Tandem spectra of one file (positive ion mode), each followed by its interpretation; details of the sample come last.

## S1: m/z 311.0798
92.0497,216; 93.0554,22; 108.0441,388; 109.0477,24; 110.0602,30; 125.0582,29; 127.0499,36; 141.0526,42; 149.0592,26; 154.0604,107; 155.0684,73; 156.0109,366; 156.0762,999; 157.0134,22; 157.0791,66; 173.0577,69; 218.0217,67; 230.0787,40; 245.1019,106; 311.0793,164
Likely Sulfadimethoxine, COc1cc(NS(=O)(=O)c2ccc(N)cc2)nc(OC)n1 (C12H14N4O4S, [M+H]+). Class: Benzene and substituted derivatives. (p = 0.79). It comes off at 233 s.
Ranked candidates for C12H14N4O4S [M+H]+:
79% Sulfadimethoxine, COc1cc(NS(=O)(=O)c2ccc(N)cc2)nc(OC)n1
9% sulphamoprine, COc1cc(OC)nc(NS(=O)(=O)c2ccc(N)cc2)n1
5% Sulfadoxine, COc1ncnc(NS(=O)(=O)c2ccc(N)cc2)c1OC
7% other
Peak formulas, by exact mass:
m/z 92.0497 C6H6N+
m/z 108.0441 C6H6NO+
m/z 154.0604 C6H8N3O2+
m/z 156.0109 C6H6NO2S+
m/z 156.0762 C6H10N3O2+
m/z 218.0217 C6H8N3O4S+
m/z 245.1019 C12H13N4O2+
m/z 311.0793 C12H15N4O4S+ (precursor)

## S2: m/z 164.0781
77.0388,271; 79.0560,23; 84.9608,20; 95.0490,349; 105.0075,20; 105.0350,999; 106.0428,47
The ion is C10H11O2+. What was isolated is the M+1 isotope of that ion. It comes off at 268 s.

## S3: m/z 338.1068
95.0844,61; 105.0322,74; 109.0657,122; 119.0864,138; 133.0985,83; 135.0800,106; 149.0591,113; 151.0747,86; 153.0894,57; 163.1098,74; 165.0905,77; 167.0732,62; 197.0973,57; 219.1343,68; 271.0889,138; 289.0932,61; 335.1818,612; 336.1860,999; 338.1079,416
Best ion formula, uncertain: C18H18NaO5+. What was isolated is the M+1 isotope of that ion. It comes off at 261 s.

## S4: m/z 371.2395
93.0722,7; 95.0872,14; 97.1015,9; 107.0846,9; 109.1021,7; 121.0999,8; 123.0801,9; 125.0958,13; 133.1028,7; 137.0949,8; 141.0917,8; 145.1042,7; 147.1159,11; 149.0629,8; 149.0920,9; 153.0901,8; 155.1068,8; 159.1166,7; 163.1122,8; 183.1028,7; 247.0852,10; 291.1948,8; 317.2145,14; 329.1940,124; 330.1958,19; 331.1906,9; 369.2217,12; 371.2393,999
Best ion formula, uncertain: C18H36NaO6+. (p = 0.55). It comes off at 310 s.
Peak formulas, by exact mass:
m/z 97.1015 C7H13+
m/z 107.0846 C8H11+
m/z 109.1021 C8H13+
m/z 121.0999 C9H13+
m/z 123.0801 C8H11O+
m/z 125.0958 C8H13O+
m/z 137.0949 C9H13O+
m/z 141.0917 C8H13O2+
m/z 147.1159 C11H15+
m/z 153.0901 C9H13O2+
m/z 155.1068 C9H15O2+
m/z 159.1166 C12H15+
m/z 163.1122 C11H15O+
m/z 329.1940 C15H30NaO6+
m/z 371.2393 C18H36NaO6+ (precursor)

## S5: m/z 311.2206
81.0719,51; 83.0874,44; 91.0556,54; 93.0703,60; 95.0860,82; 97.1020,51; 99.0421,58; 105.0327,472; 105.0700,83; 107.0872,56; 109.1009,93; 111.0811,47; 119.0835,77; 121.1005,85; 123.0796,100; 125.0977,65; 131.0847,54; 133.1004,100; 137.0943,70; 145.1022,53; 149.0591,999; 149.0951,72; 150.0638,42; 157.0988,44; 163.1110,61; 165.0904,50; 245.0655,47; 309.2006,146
Best ion formula, uncertain: C18H31O4+. (p = 0.52). It comes off at 288 s.
Peak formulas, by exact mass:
m/z 93.0703 C7H9+
m/z 95.0860 C7H11+
m/z 97.1020 C7H13+
m/z 105.0327 C7H5O+
m/z 105.0700 C8H9+
m/z 109.1009 C8H13+
m/z 111.0811 C7H11O+
m/z 121.1005 C9H13+
m/z 123.0796 C8H11O+
m/z 131.0847 C10H11+
m/z 133.1004 C10H13+
m/z 145.1022 C11H13+
m/z 149.0591 C9H9O2+
m/z 149.0951 C10H13O+
m/z 163.1110 C11H15O+
m/z 165.0904 C10H13O2+

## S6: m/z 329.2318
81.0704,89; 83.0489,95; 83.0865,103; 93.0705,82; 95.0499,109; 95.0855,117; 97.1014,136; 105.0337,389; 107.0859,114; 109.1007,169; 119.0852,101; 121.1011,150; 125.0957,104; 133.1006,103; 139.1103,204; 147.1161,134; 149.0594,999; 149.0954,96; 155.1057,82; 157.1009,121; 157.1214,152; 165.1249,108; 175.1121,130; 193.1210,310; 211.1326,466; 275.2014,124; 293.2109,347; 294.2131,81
Tentatively the lipid FA 18:2;O3 (C18H32O5, [M+H]+). (p = 0.58). It comes off at 299 s.
Peak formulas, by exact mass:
m/z 81.0704 C6H9+
m/z 83.0489 C5H7O+
m/z 83.0865 C6H11+
m/z 93.0705 C7H9+
m/z 95.0499 C6H7O+
m/z 95.0855 C7H11+
m/z 97.1014 C7H13+
m/z 105.0337 C7H5O+
m/z 107.0859 C8H11+
m/z 109.1007 C8H13+
m/z 119.0852 C9H11+
m/z 121.1011 C9H13+
m/z 125.0957 C8H13O+
m/z 133.1006 C10H13+
m/z 147.1161 C11H15+
m/z 149.0594 C9H9O2+
m/z 149.0954 C10H13O+
m/z 155.1057 C9H15O2+
m/z 157.1009 C12H13+
m/z 157.1214 C9H17O2+
m/z 175.1121 C12H15O+
m/z 211.1326 C12H19O3+
m/z 275.2014 C18H27O2+
m/z 293.2109 C18H29O3+

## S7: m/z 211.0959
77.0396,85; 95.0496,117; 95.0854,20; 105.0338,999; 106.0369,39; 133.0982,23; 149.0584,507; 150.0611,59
Likely 2-(2-Hydroxyethoxy)ethyl benzoate, O=C(OCCOCCO)c1ccccc1 (C11H14O4, [M+H]+). (p = 0.75). It comes off at 252 s.
Ranked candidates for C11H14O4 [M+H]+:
75% 2-(2-Hydroxyethoxy)ethyl benzoate, O=C(OCCOCCO)c1ccccc1
25% other
Peak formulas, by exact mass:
m/z 77.0396 C6H5+ phenyl
m/z 95.0496 C6H7O+
m/z 105.0338 C7H5O+ benzoyl

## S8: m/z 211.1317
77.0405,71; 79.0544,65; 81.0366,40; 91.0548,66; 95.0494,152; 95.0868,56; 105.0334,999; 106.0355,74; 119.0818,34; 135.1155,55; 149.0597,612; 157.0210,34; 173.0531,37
C12H19O3+; most likely C12H18O3 as [M+H]+. No structure assigned. (p = 0.84). It comes off at 298 s.
Peak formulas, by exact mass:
m/z 79.0544 C6H7+
m/z 91.0548 C7H7+
m/z 95.0494 C6H7O+
m/z 105.0334 C7H5O+
m/z 149.0597 C9H9O2+

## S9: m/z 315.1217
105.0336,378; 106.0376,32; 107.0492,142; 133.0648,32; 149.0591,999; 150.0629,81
Tentatively Diethylene glycol dibenzoate, O=C(OCCOCCOC(=O)c1ccccc1)c1ccccc1 (C18H18O5, [M+H]+). (p = 0.56). It comes off at 240 s.
Ranked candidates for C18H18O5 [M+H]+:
56% Diethylene glycol dibenzoate, O=C(OCCOCCOC(=O)c1ccccc1)c1ccccc1
44% other
Peak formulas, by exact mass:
m/z 105.0336 C7H5O+
m/z 107.0492 C7H7O+
m/z 149.0591 C9H9O2+

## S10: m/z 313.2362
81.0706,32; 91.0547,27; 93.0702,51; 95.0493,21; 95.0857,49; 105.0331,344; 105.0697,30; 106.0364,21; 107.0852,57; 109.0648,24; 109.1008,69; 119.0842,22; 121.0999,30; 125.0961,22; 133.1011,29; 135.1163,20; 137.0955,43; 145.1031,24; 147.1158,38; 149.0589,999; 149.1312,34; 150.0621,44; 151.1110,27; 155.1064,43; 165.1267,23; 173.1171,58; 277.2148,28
C18H33O4+; most likely C18H32O4 as [M+H]+. No structure assigned. This scan alone may not settle the call. (p = 0.71). It comes off at 283 s.
Peak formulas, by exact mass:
m/z 93.0702 C7H9+
m/z 95.0857 C7H11+
m/z 105.0331 C7H5O+
m/z 107.0852 C8H11+
m/z 109.1008 C8H13+
m/z 137.0955 C9H13O+
m/z 149.0589 C9H9O2+
m/z 155.1064 C9H15O2+
m/z 173.1171 C9H17O3+

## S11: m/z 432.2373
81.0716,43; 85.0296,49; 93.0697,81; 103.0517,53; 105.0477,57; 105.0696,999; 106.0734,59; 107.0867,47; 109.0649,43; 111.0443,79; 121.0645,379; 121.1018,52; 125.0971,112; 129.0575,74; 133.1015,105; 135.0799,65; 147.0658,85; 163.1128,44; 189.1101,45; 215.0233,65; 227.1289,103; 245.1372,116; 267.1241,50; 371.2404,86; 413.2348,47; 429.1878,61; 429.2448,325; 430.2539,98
C24H34NO6+; most likely C24H30O6 as [M+NH4]+. No structure assigned. This scan alone may not settle the call. (p = 0.92). It comes off at 322 s.
Peak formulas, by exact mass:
m/z 93.0697 C7H9+
m/z 105.0696 C8H9+
m/z 109.0649 C7H9O+
m/z 111.0443 C6H7O2+
m/z 121.0645 C8H9O+
m/z 121.1018 C9H13+
m/z 125.0971 C8H13O+
m/z 133.1015 C10H13+
m/z 135.0799 C9H11O+
m/z 147.0658 C6H11O4+
m/z 227.1289 C12H19O4+
m/z 245.1372 C12H21O5+
m/z 267.1241 C14H19O5+

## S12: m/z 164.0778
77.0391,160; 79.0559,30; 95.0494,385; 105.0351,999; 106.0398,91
Best ion formula, uncertain: C10H11O2+. What was isolated is the M+1 isotope of that ion. It comes off at 266 s.

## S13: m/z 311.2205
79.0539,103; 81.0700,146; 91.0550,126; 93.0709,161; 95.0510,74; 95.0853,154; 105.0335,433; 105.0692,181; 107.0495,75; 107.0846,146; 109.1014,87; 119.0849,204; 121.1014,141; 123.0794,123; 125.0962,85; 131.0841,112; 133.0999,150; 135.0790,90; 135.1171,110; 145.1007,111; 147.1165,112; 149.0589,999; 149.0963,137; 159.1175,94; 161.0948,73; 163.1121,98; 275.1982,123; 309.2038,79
C18H31O4+; most likely C18H30O4 as [M+H]+. No structure assigned. (p = 0.70). It comes off at 269 s.
Peak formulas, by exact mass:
m/z 79.0539 C6H7+
m/z 81.0700 C6H9+
m/z 91.0550 C7H7+
m/z 93.0709 C7H9+
m/z 95.0853 C7H11+
m/z 105.0335 C7H5O+
m/z 105.0692 C8H9+
m/z 107.0495 C7H7O+
m/z 107.0846 C8H11+
m/z 109.1014 C8H13+
m/z 119.0849 C9H11+
m/z 121.1014 C9H13+
m/z 123.0794 C8H11O+
m/z 125.0962 C8H13O+
m/z 135.1171 C10H15+
m/z 145.1007 C11H13+
m/z 147.1165 C11H15+
m/z 149.0589 C9H9O2+
m/z 149.0963 C10H13O+
m/z 159.1175 C12H15+
m/z 161.0948 C11H13O+
m/z 163.1121 C11H15O+

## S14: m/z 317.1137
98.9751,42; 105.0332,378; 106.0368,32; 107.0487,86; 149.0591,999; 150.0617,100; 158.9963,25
C15H22ClO5+; most likely C15H21ClO5 as [M+H]+. No structure assigned. (p = 0.84). It comes off at 247 s.
Ranked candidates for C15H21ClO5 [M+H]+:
13% 2-[2-[2-(2-chloroethoxy)ethoxy]ethoxy]ethyl benzoate, O=C(OCCOCCOCCOCCCl)c1ccccc1 (in silico)
87% other
Peak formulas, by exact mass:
m/z 105.0332 C7H5O+
m/z 107.0487 C7H7O+
m/z 149.0591 C9H9O2+

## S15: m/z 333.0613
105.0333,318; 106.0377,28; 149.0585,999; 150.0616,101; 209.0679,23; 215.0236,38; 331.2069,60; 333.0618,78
Likely Sulfadimethoxine, COc1cc(NS(=O)(=O)c2ccc(N)cc2)nc(OC)n1 (C12H14N4O4S, [M+Na]+). Class: Benzene and substituted derivatives. Another ion of the same compound would help confirm this. (p = 0.74). It comes off at 232 s.
Peak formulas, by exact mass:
m/z 105.0333 C7H5O+
m/z 333.0618 C12H14N4NaO4S+ (precursor)

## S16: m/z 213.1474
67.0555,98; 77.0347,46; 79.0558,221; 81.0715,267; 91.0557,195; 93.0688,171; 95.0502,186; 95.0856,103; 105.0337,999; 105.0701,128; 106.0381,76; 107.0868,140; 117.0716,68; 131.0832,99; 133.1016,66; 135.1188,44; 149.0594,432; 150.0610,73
Best ion formula, uncertain: C12H21O3+. Another ion of the same compound would help confirm this. (p = 0.88). It comes off at 283 s.
Peak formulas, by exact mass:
m/z 93.0688 C7H9+
m/z 95.0502 C6H7O+
m/z 95.0856 C7H11+
m/z 105.0337 C7H5O+
m/z 105.0701 C8H9+
m/z 133.1016 C10H13+

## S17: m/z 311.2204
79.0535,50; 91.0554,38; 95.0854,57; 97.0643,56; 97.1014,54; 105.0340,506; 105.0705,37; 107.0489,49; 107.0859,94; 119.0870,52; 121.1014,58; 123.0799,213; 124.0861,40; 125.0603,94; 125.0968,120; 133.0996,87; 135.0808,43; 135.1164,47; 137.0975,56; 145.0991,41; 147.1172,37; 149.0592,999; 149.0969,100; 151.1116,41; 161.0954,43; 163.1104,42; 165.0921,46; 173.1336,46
The ion is C18H31O4+. This scan alone may not settle the call. (p = 0.97). It comes off at 265 s.
Peak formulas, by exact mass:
m/z 79.0535 C6H7+
m/z 95.0854 C7H11+
m/z 97.0643 C6H9O+
m/z 97.1014 C7H13+
m/z 105.0340 C7H5O+
m/z 107.0489 C7H7O+
m/z 107.0859 C8H11+
m/z 121.1014 C9H13+
m/z 123.0799 C8H11O+
m/z 125.0603 C7H9O2+
m/z 125.0968 C8H13O+
m/z 135.0808 C9H11O+
m/z 135.1164 C10H15+
m/z 149.0592 C9H9O2+
m/z 149.0969 C10H13O+
m/z 151.1116 C10H15O+
m/z 161.0954 C11H13O+
m/z 163.1104 C11H15O+

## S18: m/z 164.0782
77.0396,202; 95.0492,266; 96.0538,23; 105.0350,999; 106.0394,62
The ion is C10H11O2+. What was isolated is the M+1 isotope of that ion. It comes off at 274 s.

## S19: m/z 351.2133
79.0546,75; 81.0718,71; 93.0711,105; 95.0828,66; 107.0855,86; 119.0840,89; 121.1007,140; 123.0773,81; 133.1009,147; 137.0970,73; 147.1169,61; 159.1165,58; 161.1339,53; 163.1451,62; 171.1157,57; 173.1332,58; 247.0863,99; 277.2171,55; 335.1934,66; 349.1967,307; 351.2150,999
The ion is C20H31O5+. This scan alone may not settle the call. It comes off at 327 s.

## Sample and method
Source: Homo sapiens
MS platform: maXis
Preparation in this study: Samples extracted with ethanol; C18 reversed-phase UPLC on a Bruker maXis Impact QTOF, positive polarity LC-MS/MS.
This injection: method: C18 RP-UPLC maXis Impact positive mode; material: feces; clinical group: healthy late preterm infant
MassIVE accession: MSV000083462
